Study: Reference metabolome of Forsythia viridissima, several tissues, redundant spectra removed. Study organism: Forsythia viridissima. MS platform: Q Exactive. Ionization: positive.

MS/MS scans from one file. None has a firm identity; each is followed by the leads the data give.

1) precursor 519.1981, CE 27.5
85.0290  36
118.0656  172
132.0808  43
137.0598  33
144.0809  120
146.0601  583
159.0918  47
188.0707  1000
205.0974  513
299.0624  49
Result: Low-mass fragments fit 144.0809 C10H10N+, 118.0656 C8H8N+. Ranked ion formulas (unconfirmed): C25H31N2O10+ 0.26. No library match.

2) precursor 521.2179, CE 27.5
137.0599  396 C8H9O2+
151.0755  1000 C9H11O2+
177.0912  362 C11H13O2+
189.0913  252 C12H13O2+
221.0599  269 C15H9O2+
225.0912  214 C15H13O2+
253.0862  281 C16H13O3+
285.1124  871 C17H17O4+
351.1593  192 C22H23O4+
503.2070  272 C30H31O7+ loss of H2O
Result: Ion C30H33O8+, likely [M+H]+ of C30H32O8; structure open. Confidence 0.82.

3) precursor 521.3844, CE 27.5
55.0552  247 C4H7+
69.0707  262 C5H9+
81.0342  766 C5H5O+
83.0862  340 C6H11+
95.0498  179 C6H7O+
97.1017  170 C7H13+
193.1225  368 C12H17O2+
267.1593  1000 C15H23O4+
311.2583  649 C19H35O3+
503.3737  298 C31H51O5+ loss of H2O
Result: Ion C31H53O6+, likely [M+H]+ of C31H52O6; structure open. Confidence 0.75.

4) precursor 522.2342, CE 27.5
57.0344  163 C3H5O+
75.0448  683 C3H7O2+
137.0598  855 C8H9O2+
160.0522  120 C10H8O2+•
164.0918  130 C6H14NO4+
175.0755  1000 C11H11O2+
187.0755  325 C12H11O2+
205.0861  247 C12H13O3+
235.0965  413 C13H15O4+
341.1379  166
Result: Ion C26H36NO10+, likely [M+NH4]+ of C26H32O10; structure open. Confidence 0.82.

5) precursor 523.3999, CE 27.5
57.0708  483 C4H9+
71.0864  377 C5H11+
81.0343  979 C5H5O+
81.0706  303 C6H9+
95.0862  324 C7H11+
193.1225  478 C12H17O2+
267.1594  983 C15H23O4+
313.2740  1000 C19H37O3+
505.3893  671 C31H53O5+ loss of H2O
523.4008  339 C31H55O6+ (precursor)
Result: Ion C31H55O6+, likely [M+H]+ of C31H54O6; structure open. Confidence 0.82.

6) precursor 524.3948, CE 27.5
67.0551  1000 C5H7+
79.0550  221 C6H7+
81.0706  395 C6H9+
93.0705  270 C7H9+
95.0862  266 C7H11+
109.1016  666 C8H13+
173.1174  177 C9H17O3+
229.1436  876 C12H21O4+
335.2581  800 C21H35O3+
489.3579  518 C30H49O5+ loss of H2O + NH3
Result: Ion formula probably C30H54NO6+.

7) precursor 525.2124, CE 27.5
137.0598  343 C8H9O2+
151.0755  1000 C9H11O2+
169.0498  325 C8H9O4+
177.0911  164 C11H13O2+
189.0912  139 C12H13O2+
203.1067  185 C13H15O2+
219.1017  168 C13H15O3+
242.0575  219 C14H10O4+•
247.0965  396 C14H15O4+
525.2117  148 C29H33O9+ (precursor)
Result: Ion formula probably C29H33O9+. Confidence 0.56.

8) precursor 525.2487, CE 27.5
91.0549  82 C7H7+
107.0497  52 C7H7O+
137.0599  148 C8H9O2+
151.0755  1000 C9H11O2+
165.0909  52 C10H13O2+
177.0912  132 C11H13O2+
221.0597  50 C15H9O2+
227.1068  59 C15H15O2+
285.1122  93 C17H17O4+
287.1282  111 C17H19O4+
Result: Ion C30H37O8+, likely [M+H]+ of C30H36O8; structure open. Confidence 0.85.

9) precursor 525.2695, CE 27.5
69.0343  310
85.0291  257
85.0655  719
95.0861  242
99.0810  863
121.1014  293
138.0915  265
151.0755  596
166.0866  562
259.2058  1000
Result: Low-mass fragments fit 138.0915 C8H12NO+, 121.1014 C9H13+, 99.0810 C6H11O+, 95.0861 C7H11+, 85.0655 C5H9O+, 85.0291 C4H5O2+. No confident formula. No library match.

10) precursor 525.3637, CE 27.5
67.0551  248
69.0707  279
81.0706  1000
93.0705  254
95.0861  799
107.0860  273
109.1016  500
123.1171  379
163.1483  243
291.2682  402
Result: Ranked ion formulas (unconfirmed): C26H53O10+ 0.63. Top candidate: [M+H]+ of C26H52O10. Under C26H53O10+: fragments: 163.1483 C12H19+, 123.1171 C9H15+, 109.1016 C8H13+, 107.0860 C8H11+, 95.0861 C7H11+, 93.0705 C7H9+, 81.0706 C6H9+, 69.0707 C5H9+, 67.0551 C5H7+. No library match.

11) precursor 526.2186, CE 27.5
96.0814  236 C6H10N+
110.0969  390 C7H12N+
120.0812  251 C8H10N+
138.0914  488 C8H12NO+
166.0865  717 C9H12NO2+
301.1183  204 C16H17N2O4+
313.1186  207 C17H17N2O4+
329.1132  190 C17H17N2O5+
361.1395  1000 C18H21N2O6+
526.2217  286 C27H32N3O8+ (precursor)
Result: Ion C27H32N3O8+, likely [M+H]+ of C27H31N3O8; structure open. Confidence 0.80.

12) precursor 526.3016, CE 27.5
55.0552  94 C4H7+
67.0551  96 C5H7+
79.0550  130 C6H7+
81.0706  128 C6H9+
93.0705  173 C7H9+
107.0860  92 C8H11+
145.1012  109 C11H13+
163.1119  174 C11H15O+
283.1541  1000 C15H23O5+
491.2642  318 C27H39O8+ loss of H2O + NH3
Result: Ion C27H44NO9+, likely [M+NH4]+ of C27H40O9; structure open. Confidence 0.89.

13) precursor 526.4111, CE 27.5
55.0551  167 C4H7+
67.0551  1000 C5H7+
81.0706  415 C6H9+
89.0604  280
95.0862  316 C7H11+
109.1017  679 C8H13+
229.1436  920 C12H21O4+
327.2013  172
337.2739  943 C21H37O3+
491.3734  688 C30H51O5+ loss of H2O + NH3
Result: Ion C30H56NO6+, likely [M+NH4]+ of C30H52O6; structure open. Class: Glycerolipids. Confidence 0.96.

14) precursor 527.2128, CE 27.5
81.0707  52 C6H9+
87.0447  175 C4H7O2+
91.0549  203 C7H7+
119.0495  283 C8H7O+
147.0442  274 C9H7O2+
163.0394  34
175.0391  464 C10H7O3+
197.0477  212
207.0654  1000 C11H11O4+
369.1169  55
Result: Ion formula probably C25H35O12+. Confidence 0.51.

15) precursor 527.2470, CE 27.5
120.0811  29
166.0870  46
245.0634  42 C8H14NaO7+
279.1942  64 C15H28NaO3+
287.0376  188 C9H12NaO9+
289.0533  312 C9H14NaO9+
361.1385  35
362.1426  73
483.2572  96 C23H40NaO9+ loss of CO2
527.2468  1000 C24H40NaO11+ (precursor)
Result: Ion C24H40NaO11+, likely [M+Na]+ of C24H40O11; structure open. Confidence 0.84.

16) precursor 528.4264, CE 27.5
67.0551  892 C5H7+
69.0708  269 C5H9+
81.0707  300 C6H9+
83.0865  203 C6H11+
95.0861  183 C7H11+
109.1017  773 C8H13+
173.1174  205 C9H17O3+
229.1437  1000 C12H21O4+
339.2899  851 C21H39O3+
493.3891  589 C30H53O5+ loss of H2O + NH3
Result: Ion formula probably C30H58NO6+.

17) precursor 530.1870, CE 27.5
70.0659  1000 C4H8N+
109.0289  42 C6H5O2+
112.0761  936 C6H10NO+
116.0708  25
140.0707  644 C7H10NO2+
147.0444  21
158.0813  117 C7H12NO3+
266.1026  48 C13H16NO5+
284.1129  194 C13H18NO6+
302.1232  65 C13H20NO7+
Result: Ion C23H32NO13+, likely [M+H]+ of C23H31NO13; structure open. Confidence 0.90.

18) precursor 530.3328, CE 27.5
55.0552  395 C4H7+
67.0551  1000 C5H7+
79.0550  497 C6H7+
81.0706  742 C6H9+
91.0549  320 C7H7+
93.0705  481 C7H9+
107.0861  362 C8H11+
109.1017  422 C8H13+
229.1437  423 C12H21O4+
269.1751  638 C15H25O4+
Result: Ion C27H48NO9+, likely [M+NH4]+ of C27H44O9; structure open. Confidence 0.81.

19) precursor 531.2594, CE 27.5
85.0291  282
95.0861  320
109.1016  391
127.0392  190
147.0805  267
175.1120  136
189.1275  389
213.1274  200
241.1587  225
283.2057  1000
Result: Ranked ion formulas (unconfirmed): C29H39O9+ 0.85. Under C29H39O9+: fragments: 283.2057 C20H27O+, 241.1587 C17H21O+, 213.1274 C15H17O+, 189.1275 C13H17O+, 175.1120 C12H15O+, 147.0805 C10H11O+, 127.0392 C6H7O3+, 109.1016 C8H13+, 95.0861 C7H11+, 85.0291 C4H5O2+. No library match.

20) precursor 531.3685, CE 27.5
67.0551  735 C5H7+
79.0549  477 C6H7+
81.0706  646 C6H9+
91.0548  457 C7H7+
93.0705  475 C7H9+
107.0860  474 C8H11+
109.1016  630 C8H13+
133.1013  720 C10H13+
253.1437  743 C14H21O4+
531.3699  1000 C32H51O6+ (precursor)
Result: Ion C32H51O6+, likely [M+H]+ of C32H50O6; structure open. Confidence 0.76.

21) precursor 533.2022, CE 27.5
85.0291  156 C4H5O2+
107.0497  174 C7H7O+
167.0705  1000 C9H11O3+
175.0756  406 C11H11O2+
187.0756  165 C12H11O2+
193.0861  153 C11H13O3+
199.0753  122 C13H11O2+
321.1119  153 C20H17O4+
341.1387  183 C20H21O5+
353.1384  291 C21H21O5+
Result: Tentatively COc1cc(C2Oc3c(OC)cc(C=CCO)cc3C2COC2OC(CO)C(O)C(O)C2O)cc(OC)c1O or a related isomer (C27H34O12, [M+H-H2O]+). Class: 2-arylbenzofuran flavonoids. Confidence 0.51.

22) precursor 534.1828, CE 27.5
56.0504  73 C3H6N+
74.0609  1000 C3H8NO+
98.0607  126 C5H8NO+
116.0710  497 C5H10NO2+
120.0659  200 C4H10NO3+
144.0657  714 C6H10NO3+
162.0764  122 C6H12NO4+
270.0976  173 C12H16NO6+
288.1081  150 C12H18NO7+
306.1184  85 C12H20NO8+
Result: Ion formula probably C22H32NO14+. Confidence 0.53.

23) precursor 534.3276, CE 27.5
81.0706  341 C6H9+
119.0493  225 C8H7O+
123.1171  328 C9H15+
127.0395  175 C6H7O3+
147.0441  1000 C9H7O2+
148.0474  502
169.1223  413 C10H17O2+
187.1332  219 C10H19O3+
295.1545  191
331.1753  617 C16H27O7+
Result: Ion formula probably C26H48NO10+. Confidence 0.79.

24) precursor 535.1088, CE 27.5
69.0343  57 C4H5O+
81.0342  71 C5H5O+
85.0291  111 C4H5O2+
87.0083  45 C3H3O3+
97.0291  43 C5H5O2+
109.0289  61 C6H5O2+
127.0393  87 C6H7O3+
153.0185  34
159.0289  41 C6H7O5+
287.0552  1000 C15H11O6+
Result: [M+H]+ of C24H22O14; probably UNII-Y21Y84KXUM, O=C(O)CC(=O)OCC1OC(Oc2c(-c3ccc(O)cc3)oc3cc(O)cc(O)c3c2=O)C(O)C(O)C1O or a near isomer. Class: Flavonoids. Confidence 0.75.
Candidates for C24H22O14 [M+H]+, with the chance of each: UNII-Y21Y84KXUM, O=C(O)CC(=O)OCC1OC(Oc2c(-c3ccc(O)cc3)oc3cc(O)cc(O)c3c2=O)C(O)C(O)C1O: 0.75 | other: 0.25

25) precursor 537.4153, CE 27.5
57.0708  376 C4H9+
67.0551  502 C5H7+
79.0550  556 C6H7+
81.0706  427 C6H9+
91.0549  402 C7H7+
93.0705  521 C7H9+
281.1749  646 C16H25O4+
282.2794  474
313.2737  729 C19H37O3+
519.4047  1000 C32H55O5+ loss of H2O
Result: Ion formula probably C32H57O6+.

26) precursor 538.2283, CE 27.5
85.0291  91 C4H5O2+
131.0493  135 C9H7O+
137.0598  1000 C8H9O2+
163.0755  83 C10H11O2+
263.1065  53 C18H15O2+
291.1017  94 C19H15O3+
305.1165  34
323.1277  98
341.1384  461 C20H21O5+
359.1489  378 C20H23O6+
Result: Tentatively Matairesinoside, COc1cc(CC2COC(=O)C2Cc2ccc(OC3OC(CO)C(O)C(O)C3O)c(OC)c2)ccc1O or a related isomer (C26H32O11, [M+NH4]+). Class: Lignan glycosides. Confidence 0.52.
Candidates for C26H32O11 [M+NH4]+, with the chance of each: Matairesinoside, COc1cc(CC2COC(=O)C2Cc2ccc(OC3OC(CO)C(O)C(O)C3O)c(OC)c2)ccc1O: 0.52 | Styraxlignolide d, COc1cc(CC2C(=O)OCC2Cc2ccc(OC3OC(CO)C(O)C(O)C3O)c(OC)c2)ccc1O: 0.08 | other: 0.40

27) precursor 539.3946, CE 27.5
57.0708  453 C4H9+
67.0551  286 C5H7+
71.0863  293 C5H11+
81.0706  418 C6H9+
93.0705  274 C7H9+
95.0860  340 C7H11+
163.1117  302 C11H15O+
283.1540  941 C15H23O5+
313.2737  1000 C19H37O3+
521.3848  638 C31H53O6+ loss of H2O
Result: Ion formula probably C31H55O7+.

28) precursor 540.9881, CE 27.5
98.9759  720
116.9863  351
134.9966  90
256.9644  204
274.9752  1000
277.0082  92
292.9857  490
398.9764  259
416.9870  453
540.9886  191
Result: Likely inorganic or metal-containing ion. Confidence 0.80.

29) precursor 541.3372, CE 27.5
67.0551  373 C5H7+
69.0343  622 C4H5O+
69.0707  399 C5H9+
81.0342  566 C5H5O+
81.0706  1000 C6H9+
85.0291  806 C4H5O2+
95.0861  853 C7H11+
109.0288  434 C6H5O2+
109.1016  474 C8H13+
127.0391  798 C6H7O3+
Result: Ion C29H49O9+, likely [M+H]+ of C29H48O9; structure open. Confidence 0.88.

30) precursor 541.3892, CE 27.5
67.0551  638 C5H7+
79.0550  807 C6H7+
81.0706  562 C6H9+
91.0549  609 C7H7+
93.0705  749 C7H9+
95.0861  373 C7H11+
105.0704  408 C8H9+
107.0860  273 C8H11+
207.1381  264 C13H19O2+
541.3898  1000 C34H53O5+ (precursor)
Result: Ion formula probably C34H53O5+.
